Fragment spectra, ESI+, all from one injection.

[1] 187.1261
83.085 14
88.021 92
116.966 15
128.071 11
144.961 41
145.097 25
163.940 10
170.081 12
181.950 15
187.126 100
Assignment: The ion is C9H19N2S+. A better scan would help confirm this. RT 5.5 min.

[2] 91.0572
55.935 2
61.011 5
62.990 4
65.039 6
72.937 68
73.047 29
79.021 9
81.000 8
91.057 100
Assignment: Mass differences fit H2O to 73.047. Formula: undetermined. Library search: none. RT 5.5 min.

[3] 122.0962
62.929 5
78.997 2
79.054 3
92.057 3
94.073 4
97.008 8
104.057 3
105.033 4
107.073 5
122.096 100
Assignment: C8H12N+; most likely C8H11N as [M+H]+. No structure assigned. RT 5.5 min.

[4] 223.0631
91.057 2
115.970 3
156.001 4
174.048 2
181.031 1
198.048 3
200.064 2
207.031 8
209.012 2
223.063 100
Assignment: Reads as siloxane background ion. RT 5.5 min.

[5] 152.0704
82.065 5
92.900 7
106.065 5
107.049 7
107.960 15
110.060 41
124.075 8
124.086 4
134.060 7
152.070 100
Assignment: Tentatively Acetaminophen, CC(=O)Nc1ccc(O)cc1 or a related isomer (C8H9NO2, [M+H]+). RT 5.5 min.
Chance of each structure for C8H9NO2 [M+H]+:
  Acetaminophen, CC(=O)Nc1ccc(O)cc1 (35%)
  other (65%)
Fragment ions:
  152.070: precursor
  134.060: C8H8NO+ (loss of H2O)
  124.075: C7H10NO+ (loss of CO)
  110.060: C6H8NO+ (loss of C2H2O)
  107.049: C7H7O+ (loss of CH3NO)
  106.065: C7H8N+ (loss of CH2O2)
  82.065: C5H8N+ (loss of C3H2O2)

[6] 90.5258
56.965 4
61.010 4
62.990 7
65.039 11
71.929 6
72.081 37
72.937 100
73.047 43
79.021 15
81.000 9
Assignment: Formula: undetermined. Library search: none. RT 5.5 min.

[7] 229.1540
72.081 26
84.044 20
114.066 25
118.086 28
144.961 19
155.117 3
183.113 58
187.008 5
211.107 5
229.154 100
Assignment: C11H21N2O3+; most likely C11H20N2O3 as [M+H]+. No structure assigned. Likely class: Carboxylic acids and derivatives. RT 5.6 min.
Fragment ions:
  229.154: precursor
  183.113: C9H15N2O2+ (loss of C2H6O)
  155.117: C8H15N2O+ (loss of C3H6O2)
  118.086: C5H12NO2+
  84.044: C4H6NO+
  72.081: C4H10N+

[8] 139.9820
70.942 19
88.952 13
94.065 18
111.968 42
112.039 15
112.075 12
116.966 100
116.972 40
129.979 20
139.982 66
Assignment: Reads as inorganic or metal-containing ion. RT 5.6 min.

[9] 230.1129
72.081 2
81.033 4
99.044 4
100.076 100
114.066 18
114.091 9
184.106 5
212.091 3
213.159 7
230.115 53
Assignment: The ion is C9H16N3O4+. A better scan would help confirm this. RT 5.6 min.
Fragment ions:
  230.115: precursor
  114.091: C6H12NO+
  114.066: C4H8N3O+
  100.076: C5H10NO+
  99.044: C5H7O2+

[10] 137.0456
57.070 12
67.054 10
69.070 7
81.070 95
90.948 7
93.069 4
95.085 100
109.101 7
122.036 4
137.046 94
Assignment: C5H5N4O+; most likely C5H4N4O as [M+H]+. No structure assigned. Some main peaks are unassigned, so the spectrum may be mixed. RT 5.6 min.

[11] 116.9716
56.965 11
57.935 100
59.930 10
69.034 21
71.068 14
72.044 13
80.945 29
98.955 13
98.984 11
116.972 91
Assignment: Reads as inorganic or metal-containing ion. RT 5.6 min.

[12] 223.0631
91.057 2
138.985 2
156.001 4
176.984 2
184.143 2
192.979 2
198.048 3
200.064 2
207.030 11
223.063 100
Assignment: Reads as siloxane background ion. RT 5.6 min.

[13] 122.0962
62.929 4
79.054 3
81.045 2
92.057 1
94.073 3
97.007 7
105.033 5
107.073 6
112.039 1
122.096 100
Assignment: C8H12N+; most likely C8H11N as [M+H]+. No structure assigned. RT 5.6 min.

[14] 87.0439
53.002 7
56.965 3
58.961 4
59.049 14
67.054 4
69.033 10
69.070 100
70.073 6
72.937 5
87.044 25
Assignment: The ion is C4H7O2+. A better scan would help confirm this. RT 5.6 min.

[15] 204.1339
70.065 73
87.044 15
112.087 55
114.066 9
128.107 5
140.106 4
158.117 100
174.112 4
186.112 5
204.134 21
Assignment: The ion is C8H18N3O3+. RT 5.6 min.
Fragment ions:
  204.134: precursor
  128.107: C7H14NO+ (loss of CH4N2O2)
  114.066: C4H8N3O+ (loss of C4H10O2)
  112.087: C5H10N3+ (loss of C3H8O3)
  87.044: C4H7O2+
  70.065: C4H8N+

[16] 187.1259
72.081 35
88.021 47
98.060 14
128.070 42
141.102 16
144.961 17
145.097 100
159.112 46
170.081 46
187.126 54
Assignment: Ion formula probably C9H19N2S+. A better scan would help confirm this. Some main peaks are unassigned, so the spectrum may be mixed. RT 5.7 min.

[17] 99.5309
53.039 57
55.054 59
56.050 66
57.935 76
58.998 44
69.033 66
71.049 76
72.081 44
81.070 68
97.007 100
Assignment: Formula: undetermined. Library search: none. RT 5.7 min.

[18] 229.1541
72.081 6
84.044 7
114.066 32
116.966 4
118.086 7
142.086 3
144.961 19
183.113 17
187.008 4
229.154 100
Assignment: The ion is C11H21N2O3+. A better scan would help confirm this. RT 5.7 min.

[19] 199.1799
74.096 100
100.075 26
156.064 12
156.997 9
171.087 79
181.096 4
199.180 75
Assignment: C11H23N2O+; most likely C11H22N2O as [M+H]+. No structure assigned. Likely class: Organic carbonic acids and derivatives. A better scan would help confirm this. RT 5.7 min.
Chance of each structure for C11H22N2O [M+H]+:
  3-cyclohexyl-1,1-diethylurea, CCN(CC)C(=O)NC1CCCCC1 (18%)
  other (82%)
Fragment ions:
  199.180: precursor
  100.075: C5H10NO+ (loss of C6H13N)
  74.096: C4H12N+

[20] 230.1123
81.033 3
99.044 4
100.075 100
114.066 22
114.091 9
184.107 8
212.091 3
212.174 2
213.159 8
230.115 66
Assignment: C9H16N3O4+; most likely C9H15N3O4 as [M+H]+. No structure assigned. RT 5.7 min.
Fragment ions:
  230.115: precursor
  184.107: C8H14N3O2+ (loss of CH2O2)
  114.091: C6H12NO+
  114.066: C4H8N3O+
  100.075: C5H10NO+

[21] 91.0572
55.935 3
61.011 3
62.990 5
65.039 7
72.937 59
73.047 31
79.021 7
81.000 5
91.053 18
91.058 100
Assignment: Mass differences fit H2O to 73.047. Formula: undetermined. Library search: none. RT 5.7 min.

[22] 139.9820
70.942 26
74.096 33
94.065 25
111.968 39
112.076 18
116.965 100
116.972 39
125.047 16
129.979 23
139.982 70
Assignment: Reads as inorganic or metal-containing ion. RT 5.7 min.

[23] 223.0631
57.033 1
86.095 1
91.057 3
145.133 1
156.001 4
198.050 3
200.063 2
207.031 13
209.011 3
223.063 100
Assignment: Reads as siloxane background ion. RT 5.7 min.

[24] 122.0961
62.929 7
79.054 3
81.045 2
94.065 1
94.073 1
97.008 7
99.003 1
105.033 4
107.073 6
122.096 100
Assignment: C8H12N+; most likely C8H11N as [M+H]+. No structure assigned. RT 5.7 min.

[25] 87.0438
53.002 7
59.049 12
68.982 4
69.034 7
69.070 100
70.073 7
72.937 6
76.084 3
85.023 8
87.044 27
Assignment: The ion is C4H7O2+. A better scan would help confirm this. RT 5.7 min.

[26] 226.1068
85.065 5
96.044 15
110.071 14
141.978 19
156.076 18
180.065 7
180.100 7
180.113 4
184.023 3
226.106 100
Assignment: Ion formula probably C11H16NO4+. The call may need more than this one scan. RT 5.7 min.

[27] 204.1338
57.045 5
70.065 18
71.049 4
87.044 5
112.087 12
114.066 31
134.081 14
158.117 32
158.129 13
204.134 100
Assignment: C8H18N3O3+; most likely C8H17N3O3 as [M+H]+. No structure assigned. RT 5.7 min.
Fragment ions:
  204.134: precursor
  158.129: C7H16N3O+ (loss of CH2O2)
  134.081: C5H12NO3+ (loss of C3H6N2)
  114.066: C4H8N3O+ (loss of C4H10O2)
  112.087: C5H10N3+ (loss of C3H8O3)
  87.044: C4H7O2+
  71.049: C4H7O+
  70.065: C4H8N+
  57.045: C2H5N2+

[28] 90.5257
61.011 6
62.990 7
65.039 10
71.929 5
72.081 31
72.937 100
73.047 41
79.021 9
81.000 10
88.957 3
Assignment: Formula: undetermined. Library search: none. RT 5.7 min.

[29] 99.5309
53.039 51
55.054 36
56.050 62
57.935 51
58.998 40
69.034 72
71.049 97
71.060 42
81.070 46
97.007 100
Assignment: Formula: undetermined. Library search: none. RT 5.8 min.

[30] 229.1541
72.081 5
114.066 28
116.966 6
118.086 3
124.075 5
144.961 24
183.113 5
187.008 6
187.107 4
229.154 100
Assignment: Ion formula probably C11H21N2O3+. The call may need more than this one scan. RT 5.8 min.

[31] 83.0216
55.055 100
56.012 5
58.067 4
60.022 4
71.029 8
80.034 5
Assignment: CH4N2NaO+; most likely CH4N2O as [M+Na]+. No structure assigned. Some main peaks are unassigned, so the spectrum may be mixed. RT 5.8 min.

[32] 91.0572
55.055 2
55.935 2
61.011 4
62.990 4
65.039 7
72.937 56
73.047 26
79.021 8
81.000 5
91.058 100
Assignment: Mass differences fit H2O to 73.047. Formula: undetermined. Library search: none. RT 5.8 min.

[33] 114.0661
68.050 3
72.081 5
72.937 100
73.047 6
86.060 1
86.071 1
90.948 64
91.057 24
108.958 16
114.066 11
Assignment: Ion formula probably C4H8N3O+. Possibly formed in the source. Some main peaks are unassigned, so the spectrum may be mixed. RT 5.8 min.

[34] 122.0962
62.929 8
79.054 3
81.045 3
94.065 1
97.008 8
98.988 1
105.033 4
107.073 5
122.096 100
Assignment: C8H12N+; most likely C8H11N as [M+H]+. No structure assigned. RT 5.8 min.

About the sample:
Organism: Homo sapiens
This injection: material: stool; extract: wet; method: LC-MS/MS positive, data-dependent MS2 setting IE2; treatment: omnivore diet
Project: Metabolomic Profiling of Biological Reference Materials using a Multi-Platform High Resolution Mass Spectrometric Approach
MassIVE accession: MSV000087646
